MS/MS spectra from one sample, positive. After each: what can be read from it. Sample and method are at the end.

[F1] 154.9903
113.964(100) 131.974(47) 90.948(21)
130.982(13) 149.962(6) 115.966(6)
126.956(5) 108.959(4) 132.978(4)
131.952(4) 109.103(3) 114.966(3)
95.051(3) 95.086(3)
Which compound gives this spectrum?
Likely inorganic or metal-containing ion. Retention 35 s.

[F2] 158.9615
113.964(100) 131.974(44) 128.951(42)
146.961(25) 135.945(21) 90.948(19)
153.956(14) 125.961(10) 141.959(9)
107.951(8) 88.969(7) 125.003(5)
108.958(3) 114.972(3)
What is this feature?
Likely inorganic or metal-containing ion. Retention 34 s.

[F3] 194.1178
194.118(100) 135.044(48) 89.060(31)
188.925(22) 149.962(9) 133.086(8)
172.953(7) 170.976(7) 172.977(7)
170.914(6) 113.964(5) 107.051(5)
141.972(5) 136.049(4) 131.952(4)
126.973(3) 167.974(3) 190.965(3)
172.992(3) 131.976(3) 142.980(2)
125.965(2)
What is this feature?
Composition C11H16NO2+; not identified further. This scan alone may not settle the call. Retention 32 s.

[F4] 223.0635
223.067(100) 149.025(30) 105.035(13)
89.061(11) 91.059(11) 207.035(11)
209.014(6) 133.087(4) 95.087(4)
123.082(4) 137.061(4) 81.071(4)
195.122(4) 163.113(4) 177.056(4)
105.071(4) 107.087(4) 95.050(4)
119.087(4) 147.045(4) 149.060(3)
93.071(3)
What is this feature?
Likely inorganic or metal-containing ion. This scan alone may not settle the call. Retention 29 s.

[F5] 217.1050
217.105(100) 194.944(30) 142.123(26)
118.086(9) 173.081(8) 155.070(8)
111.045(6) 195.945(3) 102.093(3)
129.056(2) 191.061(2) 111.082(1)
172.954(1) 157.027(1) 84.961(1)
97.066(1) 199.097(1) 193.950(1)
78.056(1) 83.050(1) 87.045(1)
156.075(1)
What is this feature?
No annotation. Retention 37 s.

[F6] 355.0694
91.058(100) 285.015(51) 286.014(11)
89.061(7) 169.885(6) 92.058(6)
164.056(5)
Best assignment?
Likely siloxane background ion. Retention 27 s.

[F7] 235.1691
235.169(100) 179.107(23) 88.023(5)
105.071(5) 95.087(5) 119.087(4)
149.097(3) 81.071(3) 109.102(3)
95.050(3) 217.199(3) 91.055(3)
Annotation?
[M+H]+ of C15H22O2, probably 3,5-Ditert-butyl-4-hydroxybenzaldehyde, CC(C)(C)c1cc(C=O)cc(C(C)(C)C)c1O. This scan alone may not settle the call. Retention 28 s.
Chance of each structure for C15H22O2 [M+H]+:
  0.80 3,5-Ditert-butyl-4-hydroxybenzaldehyde, CC(C)(C)c1cc(C=O)cc(C(C)(C)C)c1O
  0.20 other

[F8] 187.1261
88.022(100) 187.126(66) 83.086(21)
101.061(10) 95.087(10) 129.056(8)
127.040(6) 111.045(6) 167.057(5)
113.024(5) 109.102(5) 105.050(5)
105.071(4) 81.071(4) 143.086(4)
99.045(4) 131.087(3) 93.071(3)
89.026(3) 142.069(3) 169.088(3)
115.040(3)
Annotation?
Tentatively 3-cyclohexyl-1,1-dimethylthiourea, CN(C)C(=S)NC1CCCCC1 (C9H18N2S, [M+H]+). Retention 27 s.
Chance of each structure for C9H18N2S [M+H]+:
  0.61 3-cyclohexyl-1,1-dimethylthiourea, CN(C)C(=S)NC1CCCCC1
  0.39 other

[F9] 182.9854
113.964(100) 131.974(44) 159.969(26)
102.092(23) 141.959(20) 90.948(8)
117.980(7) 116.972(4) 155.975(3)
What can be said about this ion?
Likely inorganic or metal-containing ion. Retention 33 s.

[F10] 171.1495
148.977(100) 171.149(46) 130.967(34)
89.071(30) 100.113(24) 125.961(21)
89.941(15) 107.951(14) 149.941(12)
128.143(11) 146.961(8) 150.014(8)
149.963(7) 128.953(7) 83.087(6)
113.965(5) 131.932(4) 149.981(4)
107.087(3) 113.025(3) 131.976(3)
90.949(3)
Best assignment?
Composition C9H19N2O+; not identified further. This scan alone may not settle the call. Much of the strong signal is not assigned to this ion. Retention 36 s.

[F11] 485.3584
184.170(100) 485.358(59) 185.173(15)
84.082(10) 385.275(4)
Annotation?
C26H49N2O6+; most likely C26H48N2O6 as [M+H]+. No structure assigned. This scan alone may not settle the call. Retention 37 s.
Chance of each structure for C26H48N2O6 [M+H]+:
  0.44 CC1(C)CC(OC(=O)CCC(=O)OC2CC(C)(C)N(CCO)C(C)(C)C2)CC(C)(C)N1CCO
  0.05 CCON1C(C)(C)CC(OC(=O)CCC(=O)OC2CC(C)(C)N(OCC)C(C)(C)C2)CC1(C)C
  0.51 other

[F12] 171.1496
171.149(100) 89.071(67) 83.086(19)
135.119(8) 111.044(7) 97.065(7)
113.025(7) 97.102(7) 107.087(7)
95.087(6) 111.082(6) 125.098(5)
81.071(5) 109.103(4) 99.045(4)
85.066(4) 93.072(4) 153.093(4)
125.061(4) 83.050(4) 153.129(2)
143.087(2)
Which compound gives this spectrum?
C9H19N2O+; most likely C9H18N2O as [M+H]+. No structure assigned. Retention 25 s.
Chance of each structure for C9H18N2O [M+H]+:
  0.24 3-Cyclohexyl-1,1-dimethylurea, CN(C)C(=O)NC1CCCCC1
  0.05 1-Cyclohexyl-3-ethylurea, CCNC(=O)NC1CCCCC1
  0.71 other

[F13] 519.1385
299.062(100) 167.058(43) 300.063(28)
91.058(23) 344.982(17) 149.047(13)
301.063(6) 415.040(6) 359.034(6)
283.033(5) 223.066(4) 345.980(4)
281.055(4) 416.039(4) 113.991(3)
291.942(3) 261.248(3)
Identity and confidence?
Likely siloxane background ion. Retention 27 s.

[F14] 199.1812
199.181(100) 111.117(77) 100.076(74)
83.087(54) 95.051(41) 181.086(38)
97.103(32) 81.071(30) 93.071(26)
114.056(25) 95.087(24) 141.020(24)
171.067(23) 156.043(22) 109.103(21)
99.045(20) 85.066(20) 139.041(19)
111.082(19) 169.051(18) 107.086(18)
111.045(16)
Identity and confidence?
Best ion formula, uncertain: C11H23N2O+. This spectrum alone may not be enough to confirm it. Retention 28 s.

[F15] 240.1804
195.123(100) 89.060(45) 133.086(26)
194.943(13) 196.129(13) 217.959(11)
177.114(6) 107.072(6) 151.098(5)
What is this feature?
[M+NH4]+ of C10H22O5, probably 3,6,9,12-Tetraoxatetradecan-1-ol, CCOCCOCCOCCOCCO. Likely class: Organooxygen compounds. This scan alone may not settle the call. Retention 39 s.
Chance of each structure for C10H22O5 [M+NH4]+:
  0.72 3,6,9,12-Tetraoxatetradecan-1-ol, CCOCCOCCOCCOCCO
  0.28 other

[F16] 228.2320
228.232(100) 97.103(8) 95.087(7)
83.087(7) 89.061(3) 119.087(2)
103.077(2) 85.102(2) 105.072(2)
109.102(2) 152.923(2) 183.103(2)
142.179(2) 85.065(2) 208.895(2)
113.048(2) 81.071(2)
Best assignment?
Best ion formula, uncertain: C14H30NO+. Retention 25 s.

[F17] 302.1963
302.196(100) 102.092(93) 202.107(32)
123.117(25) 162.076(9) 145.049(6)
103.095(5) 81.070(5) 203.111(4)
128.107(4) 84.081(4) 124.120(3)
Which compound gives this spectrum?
[M+H]+ of C15H27NO5; a weak lead is CC1(C)CC(OC(=O)CCC(=O)O)CC(C)(C)N1CCO or something close to it. Retention 33 s.
Chance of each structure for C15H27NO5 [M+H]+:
  0.30 CC1(C)CC(O)CC(C)(C)N1CCOC(=O)CCC(=O)O
  0.30 CC1(C)CC(OC(=O)CCC(=O)O)CC(C)(C)N1CCO
  0.40 other

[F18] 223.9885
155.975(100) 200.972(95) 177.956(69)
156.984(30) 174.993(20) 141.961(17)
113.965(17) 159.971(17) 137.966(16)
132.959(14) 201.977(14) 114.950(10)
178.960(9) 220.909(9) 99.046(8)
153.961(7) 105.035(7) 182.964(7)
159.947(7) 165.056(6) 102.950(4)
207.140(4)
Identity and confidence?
Likely inorganic or metal-containing ion. Retention 35 s.

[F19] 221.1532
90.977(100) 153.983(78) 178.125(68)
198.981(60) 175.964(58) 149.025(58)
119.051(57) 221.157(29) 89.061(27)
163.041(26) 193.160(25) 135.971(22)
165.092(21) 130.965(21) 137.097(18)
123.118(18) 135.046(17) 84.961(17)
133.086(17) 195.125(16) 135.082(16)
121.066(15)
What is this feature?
Best ion formula, uncertain: C14H21O2+. This scan alone may not settle the call. Much of the strong signal is not assigned to this ion. Retention 31 s.

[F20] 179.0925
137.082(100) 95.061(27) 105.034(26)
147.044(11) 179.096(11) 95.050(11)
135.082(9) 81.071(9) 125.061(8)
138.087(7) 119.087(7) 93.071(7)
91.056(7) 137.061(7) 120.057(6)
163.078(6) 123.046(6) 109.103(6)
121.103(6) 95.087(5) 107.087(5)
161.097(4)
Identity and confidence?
Best ion formula, uncertain: C8H11N4O+. This scan alone may not settle the call. Retention 27 s.

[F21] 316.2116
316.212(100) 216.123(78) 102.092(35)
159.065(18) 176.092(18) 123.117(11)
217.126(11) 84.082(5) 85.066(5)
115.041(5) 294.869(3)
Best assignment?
Tentatively COC(=O)CCC(=O)OCCN1C(C)(C)CC(O)CC1(C)C (C16H29NO5, [M+H]+). Retention 36 s.
Chance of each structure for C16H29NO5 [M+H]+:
  0.64 COC(=O)CCC(=O)OCCN1C(C)(C)CC(O)CC1(C)C
  0.06 C=C(CC(=O)OC)OOCCN1C(C)(C)CC(O)CC1(C)C
  0.03 COC(=O)CCC(=O)OCCN1C(C)(C)CCC(O)C1(C)C
  0.27 other

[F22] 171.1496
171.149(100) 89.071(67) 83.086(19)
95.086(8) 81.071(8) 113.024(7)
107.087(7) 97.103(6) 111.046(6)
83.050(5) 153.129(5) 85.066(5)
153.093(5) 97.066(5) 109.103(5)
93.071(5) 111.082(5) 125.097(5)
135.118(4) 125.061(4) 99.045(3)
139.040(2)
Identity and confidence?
C9H19N2O+; most likely C9H18N2O as [M+H]+. No structure assigned. Retention 30 s.
Chance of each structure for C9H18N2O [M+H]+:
  0.24 3-Cyclohexyl-1,1-dimethylurea, CN(C)C(=O)NC1CCCCC1
  0.05 1-Cyclohexyl-3-ethylurea, CCNC(=O)NC1CCCCC1
  0.71 other

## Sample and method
Listed for the study as a whole: Homo sapiens, environmental samples
Mass spectrometer: Orbitrap (Q-Exactive)
Study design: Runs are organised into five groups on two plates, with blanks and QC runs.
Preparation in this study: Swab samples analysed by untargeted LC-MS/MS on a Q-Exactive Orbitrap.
Material: swab
